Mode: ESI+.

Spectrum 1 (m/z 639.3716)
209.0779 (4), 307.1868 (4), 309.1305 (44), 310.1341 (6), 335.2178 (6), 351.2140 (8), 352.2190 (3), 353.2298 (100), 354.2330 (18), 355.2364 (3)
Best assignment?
No formula scored well. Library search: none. Eluted at 8.6 min.

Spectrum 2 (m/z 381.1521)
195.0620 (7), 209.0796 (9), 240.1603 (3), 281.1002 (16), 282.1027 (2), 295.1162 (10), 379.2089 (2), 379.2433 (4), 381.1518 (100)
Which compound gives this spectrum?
C17H26NaO8+; most likely C17H26O8 as [M+Na]+. No structure assigned. Eluted at 8.9 min.

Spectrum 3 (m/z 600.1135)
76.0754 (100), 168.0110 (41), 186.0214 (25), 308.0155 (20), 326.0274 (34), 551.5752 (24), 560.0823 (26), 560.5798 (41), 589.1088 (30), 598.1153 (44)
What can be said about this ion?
Fragments with one fitting formula: 76.0754 C3H10NO+. No formula scored well. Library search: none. Eluted at 9.3 min.

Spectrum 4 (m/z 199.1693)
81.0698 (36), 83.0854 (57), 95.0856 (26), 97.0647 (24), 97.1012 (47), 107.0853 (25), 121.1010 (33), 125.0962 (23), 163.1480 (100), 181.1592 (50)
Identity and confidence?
Neutral losses: H2O to 181.1592, 2 H2O to 163.1480. [M+H]+ of C12H22O2, probably 5-Dodecanolide, CCCCCCCC1CCCC(=O)O1. Eluted at 9.4 min.
Possible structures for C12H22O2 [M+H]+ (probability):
- 5-Dodecanolide, CCCCCCCC1CCCC(=O)O1 71%
- gamma-Dodecalactone, CCCCCCCCC1CCC(=O)O1 5%
- 7-Hexyloxepan-2-one, CCCCCCC1CCCCC(=O)O1 5%
- something else 19%

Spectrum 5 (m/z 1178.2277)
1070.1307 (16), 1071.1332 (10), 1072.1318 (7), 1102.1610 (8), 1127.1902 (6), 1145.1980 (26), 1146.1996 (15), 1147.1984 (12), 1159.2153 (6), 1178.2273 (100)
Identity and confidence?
Neutral losses: CH4O to 1146.1996. No formula scored well. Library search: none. Eluted at 10.4 min.

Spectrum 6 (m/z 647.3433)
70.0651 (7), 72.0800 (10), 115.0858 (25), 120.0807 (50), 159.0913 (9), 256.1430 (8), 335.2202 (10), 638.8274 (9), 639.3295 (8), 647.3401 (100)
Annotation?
Fragments with one fitting formula: 159.0913 C10H11N2+, 120.0807 C8H10N+, 70.0651 C4H8N+. Possible markers: 159.0913 (tryptophan immonium), 120.0807 (phenylalanine immonium). No formula scored well. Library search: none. Eluted at 11.1 min.

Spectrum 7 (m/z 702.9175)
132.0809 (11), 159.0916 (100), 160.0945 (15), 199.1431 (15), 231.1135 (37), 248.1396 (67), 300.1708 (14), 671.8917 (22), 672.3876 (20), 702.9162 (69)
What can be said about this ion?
Fragments with one fitting formula: 159.0916 C10H11N2+, 132.0809 C9H10N+. Possible markers: 159.0916 (tryptophan immonium). No formula scored well. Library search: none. Eluted at 11.6 min.

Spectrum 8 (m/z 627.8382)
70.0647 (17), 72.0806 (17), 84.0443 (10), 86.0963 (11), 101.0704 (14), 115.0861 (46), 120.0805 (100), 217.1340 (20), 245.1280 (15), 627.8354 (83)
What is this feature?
Fragments with one fitting formula: 120.0805 C8H10N+, 115.0861 C5H11N2O+, 101.0704 C4H9N2O+, 86.0963 C5H12N+, 84.0443 C4H6NO+, 72.0806 C4H10N+, 70.0647 C4H8N+. Possible markers: 120.0805 (phenylalanine immonium), 70.0647 (proline immonium). No formula scored well. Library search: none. Eluted at 11.7 min.

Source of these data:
Acquired on: impact II
Method: positive mode, impact II
Run type: blank
Project: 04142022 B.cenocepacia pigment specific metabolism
